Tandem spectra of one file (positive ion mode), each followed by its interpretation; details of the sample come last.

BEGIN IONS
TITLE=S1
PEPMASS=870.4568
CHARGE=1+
70.0654 83 C4H8N+
86.0965 25 C5H12N+
130.0499 7 C5H8NO3+
147.0764 18 C5H11N2O3+
185.0921 9 C8H13N2O3+
213.0869 27 C9H13N2O4+
256.1286 7 C11H18N3O4+
260.1600 10 C11H22N3O4+
328.1134 100
360.1915 12
413.2033 21
441.1976 24
611.3031 8
700.3504 7
END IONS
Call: [M+H]+ of C38H63N9O14; a weak lead is CCC(C)C(NC(=O)C1CCCN1C(=O)C(NC(=O)C(CC(=O)O)NC(=O)C(N)CO)C(C)O)C(=O)NC(CC(C)C)C(=O)N1CCCC1C(=O)NC(CCC(N)=O)C(=O)O or something close to it. Retention time: 142 s.

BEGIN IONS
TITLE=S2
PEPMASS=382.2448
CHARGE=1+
70.0654 26 C4H8N+
72.0810 9 C4H10N+
84.0808 8 C5H10N+
86.0964 30 C5H12N+
110.0712 100 C5H8N3+
120.0807 6 C8H10N+
138.0661 9 C6H8N3O+
166.0612 6 C7H8N3O2+
178.1338 20 C10H16N3+
223.1553 64 C11H19N4O+ loss of C7H13NO3
251.1500 42 C12H19N4O2+ loss of C6H13NO2
269.1604 7 C12H21N4O3+ loss of C6H11NO
303.0489 12
382.2451 14 C18H32N5O4+ precursor
END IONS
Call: [M+H]+ of C18H31N5O4; a weak lead is CCC(C)C(NC(=O)C(Cc1cnc[nH]1)NC(=O)C(N)CC(C)C)C(=O)O or something close to it. Class: Polypeptides. Retention time: 143 s.

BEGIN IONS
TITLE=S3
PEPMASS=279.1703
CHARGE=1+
70.0654 10 C4H8N+
86.0965 37 C5H12N+ loss of C10H11NO3
120.0807 100 C8H10N+ loss of C7H13NO3
279.1693 4 C15H23N2O3+ precursor
END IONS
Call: [M+H]+ of C15H22N2O3; a weak lead is H-Leu-Phe-OH, CC(C)CC(N)C(=O)NC(Cc1ccccc1)C(=O)O or something close to it. Retention time: 143 s.
Possible structures for C15H22N2O3 [M+H]+ (probability): H-Leu-Phe-OH, CC(C)CC(N)C(=O)NC(Cc1ccccc1)C(=O)O: 31% | Phenylalanylisoleucine, CCC(C)C(NC(=O)C(N)Cc1ccccc1)C(=O)O: 11% | H-Ile-Phe, CCC(C)C(N)C(=O)NC(Cc1ccccc1)C(=O)O: 8% | H-Phe-Leu-OH, CC(C)CC(NC(=O)C(N)Cc1ccccc1)C(=O)O: 3% | not listed: 47%

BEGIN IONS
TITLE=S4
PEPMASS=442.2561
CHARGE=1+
70.0653 48 C4H8N+
72.0810 6 C4H10N+
86.0964 40 C5H12N+
104.1069 93 C5H14NO+
110.0712 10
120.0655 5 C4H10NO3+
120.0805 5 C8H10N+
124.9997 5 C2H6O4P+
184.0732 100 C5H15NO4P+
187.1440 12
215.1390 17
229.1545 48
424.2460 7 C19H39NO7P+ loss of H2O
442.2562 26 C19H41NO8P+ precursor
END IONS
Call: Tentatively the lipid LPC 11:0;O (C19H40NO8P, [M+H]+). Retention time: 145 s.

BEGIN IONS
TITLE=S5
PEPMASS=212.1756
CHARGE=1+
69.0702 6 C5H9+ loss of C6H13N3O
70.0654 13 C4H8N+ loss of C7H14N2O
72.0810 11 C4H10N+ loss of C7H12N2O
84.0807 5 C5H10N+ loss of C6H12N2O
86.0964 39 C5H12N+ loss of C6H10N2O
110.0712 22 C5H8N3+ loss of C6H14O
152.1433 40 C10H18N+ loss of CH4N2O
170.1539 100 C10H20NO+ loss of CH2N2
171.1573 5
212.1757 90 C11H22N3O+ precursor
END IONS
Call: Likely formula C11H21N3O ([M+H]+, ion C11H22N3O+). A better scan would help confirm this. Retention time: 145 s.

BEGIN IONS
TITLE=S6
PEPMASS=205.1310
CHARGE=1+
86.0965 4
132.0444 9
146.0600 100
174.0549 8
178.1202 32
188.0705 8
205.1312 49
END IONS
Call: Best ion formula, uncertain: C10H18N2NaO+. Much of the strong signal is not assigned to this ion. Retention time: 150 s.

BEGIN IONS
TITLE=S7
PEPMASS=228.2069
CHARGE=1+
70.0654 15 C4H8N+ loss of C8H18N2O
72.0810 15 C4H10N+ loss of C8H16N2O
86.0965 100 C5H12N+ loss of C7H14N2O
87.0997 11
110.0713 5 C5H8N3+ loss of C7H18O
114.0913 13 C6H12NO+ loss of C6H14N2
154.1590 16 C10H20N+ loss of C2H6N2O
156.1383 9 C9H18NO+ loss of C3H8N2
182.1539 24 C11H20NO+ loss of CH6N2
183.1489 5 C10H19N2O+ loss of C2H7N
199.1803 12 C11H23N2O+ loss of CH3N
END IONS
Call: Composition C12H26N3O+; not identified further. A better scan would help confirm this. Retention time: 151 s.

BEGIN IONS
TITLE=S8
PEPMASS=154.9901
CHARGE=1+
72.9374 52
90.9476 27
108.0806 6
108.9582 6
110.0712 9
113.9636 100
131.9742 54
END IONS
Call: Reads as inorganic or metal-containing ion. Retention time: 153 s.

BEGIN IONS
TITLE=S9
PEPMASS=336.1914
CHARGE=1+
70.0654 8 C4H8N+
75.0555 6 C2H7N2O+
86.0965 60 C5H12N+
110.0712 5 C5H8N3+
120.0807 95 C8H10N+
121.0841 4
132.1017 7 C6H14NO2+
143.1179 100 C7H15N2O+ loss of C10H11NO3
166.0862 33 C9H12NO2+ loss of C8H14N2O2
171.1127 16 C8H15N2O2+ loss of C9H11NO2
177.1022 51 C10H13N2O+ loss of C7H13NO3
205.0968 11 C11H13N2O2+ loss of C6H13NO2
END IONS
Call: [M+H]+ of C17H25N3O4; a weak lead is Gly-Leu-Phe, CC(C)CC(NC(=O)CN)C(=O)NC(Cc1ccccc1)C(=O)O or something close to it. Retention time: 154 s.
Possible structures for C17H25N3O4 [M+H]+ (probability): Gly-Leu-Phe, CC(C)CC(NC(=O)CN)C(=O)NC(Cc1ccccc1)C(=O)O: 29% | Gly-Phe-Leu, CC(C)CC(NC(=O)C(Cc1ccccc1)NC(=O)CN)C(=O)O: 5% | Gly-Phe-Ile, CCC(C)C(NC(=O)C(Cc1ccccc1)NC(=O)CN)C(=O)O: 5% | Gly-Ile-Phe, CCC(C)C(NC(=O)CN)C(=O)NC(Cc1ccccc1)C(=O)O: 5% | not listed: 56%

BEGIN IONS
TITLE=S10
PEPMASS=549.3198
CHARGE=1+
70.0654 32 C4H8N+
86.0965 45 C5H12N+
126.0218 73 C2H8NO3S+
156.0326 58 C3H10NO4S+
158.0274 67 C6H8NO2S+
320.2446 24 C16H34NO5+
335.2364 50
337.2522 52
338.2556 32 C19H34N2O3+•
339.2579 24
460.2507 36 C26H38NO4S+ loss of H11NO4
478.2621 100 C26H40NO5S+ loss of H9NO3
494.2792 73 C23H44NO8S+ loss of C3H5N
495.2790 25
END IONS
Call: Likely formula C26H45NO8S ([M+NH4]+, ion C26H49N2O8S+). Class: Steroids and steroid derivatives. Retention time: 154 s.

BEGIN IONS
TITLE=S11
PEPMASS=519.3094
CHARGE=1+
126.0218 53 C2H8NO3S+
128.0176 63
209.1323 32
210.0586 19 C10H12NO2S+
213.1639 18 C16H21+
227.1433 28 C16H19O+
319.2416 28
323.2363 25
337.2520 54
338.2555 37 C19H34N2O3+•
339.2591 36
448.2513 34 C25H38NO4S+ loss of H9NO3
464.2682 100 C22H42NO7S+ loss of C3H5N
465.2691 43
END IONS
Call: Likely CC(CC(=O)NCCS(=O)(=O)O)C1CCC2C3C(O)CC4CC(O)CCC4(C)C3CC(O)C12C or a close isomer (C25H43NO7S, [M+NH4]+). Class: Steroids and steroid derivatives. Retention time: 155 s.
Possible structures for C25H43NO7S [M+NH4]+ (probability): CC(CC(=O)NCCS(=O)(=O)O)C1CCC2C3C(O)CC4CC(O)CCC4(C)C3CC(O)C12C: 31% | CC12CCC(O)CC1CC(O)C1C2CC(O)C2(C)C(CCCC(=O)NCCS(=O)(=O)O)CCC12: 5% | CC(CCC(=O)NCS(=O)(=O)O)C1CCC2C3C(O)CC4CC(O)CCC4(C)C3CC(O)C12C: 5% | CC(CCC(=O)NCCS(=O)(=O)O)C1CCC2C1C(O)CC1C2C(O)CC2CC(O)CCC21C (in silico): 4% | CC(CCC(=O)NCCS(=O)(=O)O)C1CCC2C3C(O)CC4CC(O)CCC4C3CC(O)C12C (in silico): 3% | not listed: 52%

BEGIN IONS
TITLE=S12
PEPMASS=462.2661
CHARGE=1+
107.0854 13 C8H11+
126.0219 100 C2H8NO3S+
145.1011 12 C11H13+
159.1167 17 C12H15+
199.1479 21 C15H19+
208.0637 28 C7H14NO4S+
209.1324 33 C16H17+
211.1480 11 C16H19+
213.1636 22 C16H21+
227.1432 30 C16H19O+
227.1785 16 C17H23+
319.2415 38 C24H31+ loss of C2H9NO4S
337.2520 71 C24H33O+ loss of C2H7NO3S
462.2670 66 C26H40NO4S+ precursor
END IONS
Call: Best ion formula, uncertain: C26H40NO4S+. Retention time: 156 s.

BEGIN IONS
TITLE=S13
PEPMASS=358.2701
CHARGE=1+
86.0965 100 C5H12N+
199.1804 47 C11H23N2O+ loss of C7H13NO3
227.1753 19 C12H23N2O2+ loss of C6H13NO2
245.1858 7 C12H25N2O3+ loss of C6H11NO
END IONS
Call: Likely formula C18H35N3O4 ([M+H]+, ion C18H36N3O4+). Retention time: 159 s.
Possible structures for C18H35N3O4 [M+H]+ (probability): Leu-leu-leu, CC(C)CC(N)C(=O)NC(CC(C)C)C(=O)NC(CC(C)C)C(=O)O: 15% | Ile-Ile-Ile, CCC(C)C(N)C(=O)NC(C(=O)NC(C(=O)O)C(C)CC)C(C)CC: 4% | not listed: 81%

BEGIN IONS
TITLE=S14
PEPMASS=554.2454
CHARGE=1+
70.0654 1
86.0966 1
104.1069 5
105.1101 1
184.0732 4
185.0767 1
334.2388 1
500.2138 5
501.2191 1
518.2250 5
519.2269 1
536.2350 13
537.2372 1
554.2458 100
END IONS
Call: Mass differences fit H2O to 536.2350, 2 H2O to 518.2250, 3 H2O to 500.2138. Small ions: 104.1069 C5H14NO+, 86.0966 C5H12N+. Ranked ion formulas (unconfirmed): C27H37N3NaO8+ 0.13. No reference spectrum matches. Retention time: 170 s.

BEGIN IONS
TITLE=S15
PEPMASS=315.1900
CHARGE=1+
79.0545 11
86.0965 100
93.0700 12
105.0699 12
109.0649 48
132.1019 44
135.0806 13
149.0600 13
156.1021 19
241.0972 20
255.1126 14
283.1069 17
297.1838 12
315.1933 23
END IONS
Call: Small ions: 156.1021 C8H14NO2+, 135.0806 C9H11O+, 132.1019 C6H14NO2+, 109.0649 C7H9O+, 105.0699 C8H9+, 93.0700 C7H9+, 86.0965 C5H12N+, 79.0545 C6H7+. Ranked ion formulas (unconfirmed): C15H27N2O5+ 0.13. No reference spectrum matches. Retention time: 171 s.

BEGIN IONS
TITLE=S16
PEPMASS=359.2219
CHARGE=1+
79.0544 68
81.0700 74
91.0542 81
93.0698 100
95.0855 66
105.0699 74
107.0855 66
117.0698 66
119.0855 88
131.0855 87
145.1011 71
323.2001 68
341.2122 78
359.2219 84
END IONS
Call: Mass differences fit H2O to 341.2122, 2 H2O to 323.2001. Small ions: 145.1011 C11H13+, 131.0855 C10H11+, 119.0855 C9H11+, 117.0698 C9H9+, 107.0855 C8H11+, 105.0699 C8H9+, 95.0855 C7H11+, 93.0698 C7H9+, 91.0542 C7H7+, 81.0700 C6H9+, 79.0544 C6H7+. No confident formula. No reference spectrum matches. Retention time: 174 s.

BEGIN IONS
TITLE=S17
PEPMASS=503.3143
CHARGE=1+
86.0965 5 C5H12N+
89.0597 10
126.0219 19 C2H8NO3S+
133.0859 6
135.1165 5 C10H15+
161.1324 7 C12H17+
175.1479 8 C13H19+
201.1635 16 C15H21+
283.2413 18
307.2412 10
325.2521 24 C23H33O+ loss of C2H14N2O5S
450.2672 100 C25H40NO4S+ loss of 2 H2O + NH3
451.2706 13
468.2779 10 C25H42NO5S+ loss of H2O + NH3
END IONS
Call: Tentatively CC(CC(=O)NCCS(=O)(=O)O)C1CCC2C3C(O)CC4CC(O)CCC4(C)C3CCC12C (C25H43NO6S, [M+NH4]+). Retention time: 174 s.
Possible structures for C25H43NO6S [M+NH4]+ (probability): CC(CC(=O)NCCS(=O)(=O)O)C1CCC2C3C(O)CC4CC(O)CCC4(C)C3CCC12C: 59% | CC(CC(=O)NCCS(=O)(=O)O)C1CCC2C1C(C)CC1C2C(O)CC2CC(O)CCC21C: 8% | not listed: 33%

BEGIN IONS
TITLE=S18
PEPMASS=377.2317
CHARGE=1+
81.0700 92 C6H9+
91.0541 86 C7H7+
93.0699 87 C7H9+
95.0854 80 C7H11+
105.0699 93 C8H9+
107.0855 70 C8H11+
109.0647 79 C7H9O+
119.0855 84 C9H11+
131.0854 75 C10H11+
133.1010 70 C10H13+
281.0997 70
286.1049 100
331.1432 78
341.2110 78 C22H29O3+ loss of 2 H2O
END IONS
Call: Likely formula C22H32O5 ([M+H]+, ion C22H33O5+). Retention time: 175 s.

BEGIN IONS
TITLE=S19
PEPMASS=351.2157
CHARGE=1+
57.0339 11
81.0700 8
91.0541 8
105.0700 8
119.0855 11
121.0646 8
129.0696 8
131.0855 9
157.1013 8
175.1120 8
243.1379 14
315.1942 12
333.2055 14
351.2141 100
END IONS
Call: Mass differences fit H2O to 333.2055, 2 H2O to 315.1942. Small ions: 157.1013 C12H13+, 131.0855 C10H11+, 129.0696 C10H9+, 121.0646 C8H9O+, 119.0855 C9H11+, 105.0700 C8H9+, 91.0541 C7H7+, 81.0700 C6H9+, 57.0339 C3H5O+. No confident formula. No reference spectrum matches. Retention time: 176 s.

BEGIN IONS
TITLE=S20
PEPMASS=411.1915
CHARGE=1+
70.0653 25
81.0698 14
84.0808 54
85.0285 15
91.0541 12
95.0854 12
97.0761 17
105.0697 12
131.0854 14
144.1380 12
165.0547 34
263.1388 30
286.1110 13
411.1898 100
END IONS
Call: Small ions: 131.0854 C10H11+, 105.0697 C8H9+, 97.0761 C5H9N2+, 95.0854 C7H11+, 91.0541 C7H7+, 85.0285 C4H5O2+, 84.0808 C5H10N+, 81.0698 C6H9+, 70.0653 C4H8N+. No confident formula. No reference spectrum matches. Retention time: 177 s.

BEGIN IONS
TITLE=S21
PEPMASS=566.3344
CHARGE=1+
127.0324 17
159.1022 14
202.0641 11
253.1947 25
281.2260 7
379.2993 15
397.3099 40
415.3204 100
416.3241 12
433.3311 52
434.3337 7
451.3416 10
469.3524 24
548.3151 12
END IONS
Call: Composition C27H52NO9S+; not identified further. A better scan would help confirm this. Retention time: 177 s.

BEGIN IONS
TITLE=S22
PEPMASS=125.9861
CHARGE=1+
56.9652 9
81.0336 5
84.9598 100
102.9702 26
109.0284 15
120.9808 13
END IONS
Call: Probably not a sample metabolite as such: calcium adduct ion, CaC3H4NO2+. Retention time: 177 s.

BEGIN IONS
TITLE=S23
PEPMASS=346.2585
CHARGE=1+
81.0700 61 C6H9+
82.0652 48
93.0698 60 C7H9+
95.0855 49 C7H11+
107.0854 44 C8H11+
119.0855 38 C9H11+
121.1011 60 C9H13+
133.1010 40 C10H13+
137.0597 46 C8H9O2+
195.1377 42
235.1695 51 C15H23O2+ loss of C3H13NO3
275.2002 90 C18H27O2+ loss of H9NO3
285.1017 53
309.2609 100
END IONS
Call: Composition C18H36NO5+; not identified further. A better scan would help confirm this. Retention time: 178 s.

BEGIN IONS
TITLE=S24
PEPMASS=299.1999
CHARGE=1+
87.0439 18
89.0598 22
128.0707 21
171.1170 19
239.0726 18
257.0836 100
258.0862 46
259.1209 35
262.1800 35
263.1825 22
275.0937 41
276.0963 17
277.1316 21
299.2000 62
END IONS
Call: Best ion formula, uncertain: C20H27O2+. Much of the strong signal is not assigned to this ion. Retention time: 179 s.

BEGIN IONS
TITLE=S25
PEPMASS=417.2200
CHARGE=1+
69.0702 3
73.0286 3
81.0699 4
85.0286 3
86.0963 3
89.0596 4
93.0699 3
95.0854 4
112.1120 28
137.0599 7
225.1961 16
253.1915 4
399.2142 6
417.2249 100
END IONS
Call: Ranked ion formulas (unconfirmed): C23H33N2O3S+ 0.66. The first would be C23H32N2O3S as [M+H]+. Under C23H33N2O3S+: fragment formulas: 253.1915 C14H25N2O2+, 225.1961 C13H25N2O+, 137.0599 C8H9O2+, 112.1120 C7H14N+, 95.0854 C7H11+, 93.0699 C7H9+, 86.0963 C5H12N+, 85.0286 C4H5O2+, 81.0699 C6H9+, 73.0286 C3H5O2+, 69.0702 C5H9+. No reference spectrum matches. Retention time: 179 s.

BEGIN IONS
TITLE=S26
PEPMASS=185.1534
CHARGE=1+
55.0547 34 C4H7+ loss of C7H14O2
57.0703 22 C4H9+ loss of C7H12O2
69.0702 85 C5H9+ loss of C6H12O2
81.0700 36 C6H9+ loss of C5H12O2
83.0856 89 C6H11+ loss of C5H10O2
93.0699 48 C7H9+ loss of C4H12O2
95.0855 23 C7H11+ loss of C4H10O2
97.0648 33 C6H9O+ loss of C5H12O
107.0855 41 C8H11+ loss of C3H10O2
109.1012 21 C8H13+ loss of C3H8O2
111.0804 25 C7H11O+ loss of C4H10O
121.1011 30 C9H13+ loss of C2H8O2
149.1325 100 C11H17+ loss of 2 H2O
167.1431 34 C11H19O+ loss of H2O
END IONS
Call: Likely delta-Undecalactone, CCCCCCC1CCCC(=O)O1 or a close isomer (C11H20O2, [M+H]+). Retention time: 180 s.
Possible structures (probability): delta-Undecalactone, CCCCCCC1CCCC(=O)O1 as [M+H]+: 31% | 11-hydroxyundecanoic acid, O=C(O)CCCCCCCCCCO as [M+H-H2O]+: 6% | CCCCCCC1(C)CCC(=O)O1 as [M+H]+: 4% | not listed: 59%

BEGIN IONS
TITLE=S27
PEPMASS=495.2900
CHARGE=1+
126.0219 7 C2H8NO3S+
413.3163 7 C26H41N2O2+ loss of H2O3S
449.2834 7 C25H41N2O3S+ loss of CH2O2
477.2779 100 C26H41N2O4S+ loss of H2O
478.2800 12
495.2884 50 C26H43N2O5S+ precursor
END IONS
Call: Best ion formula, uncertain: C26H43N2O5S+. This ion alone may not settle the call. Retention time: 181 s.

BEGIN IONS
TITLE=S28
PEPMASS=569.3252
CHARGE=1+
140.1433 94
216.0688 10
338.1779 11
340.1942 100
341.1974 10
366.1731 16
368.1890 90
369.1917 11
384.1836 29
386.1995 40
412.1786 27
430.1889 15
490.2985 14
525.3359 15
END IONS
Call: Mass differences fit CO2 to 525.3359. Small ions: 140.1433 C9H18N+. Ranked ion formulas (unconfirmed): C29H49N2O7S+ 0.17. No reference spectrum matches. Retention time: 181 s.

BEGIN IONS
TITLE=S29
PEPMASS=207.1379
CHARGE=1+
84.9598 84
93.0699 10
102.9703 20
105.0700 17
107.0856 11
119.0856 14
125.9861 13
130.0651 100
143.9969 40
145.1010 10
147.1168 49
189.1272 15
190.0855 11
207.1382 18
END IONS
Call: Likely formula C13H18O2 ([M+H]+, ion C13H19O2+). Much of the strong signal is not assigned to this ion. Retention time: 182 s.

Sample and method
Source given for the study: environmental samples
Acquired on: Q Exactive
Preparation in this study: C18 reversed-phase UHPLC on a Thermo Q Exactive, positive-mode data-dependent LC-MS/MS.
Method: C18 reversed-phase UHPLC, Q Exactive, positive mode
Data set: EMP 500 Metabolomics
Accession: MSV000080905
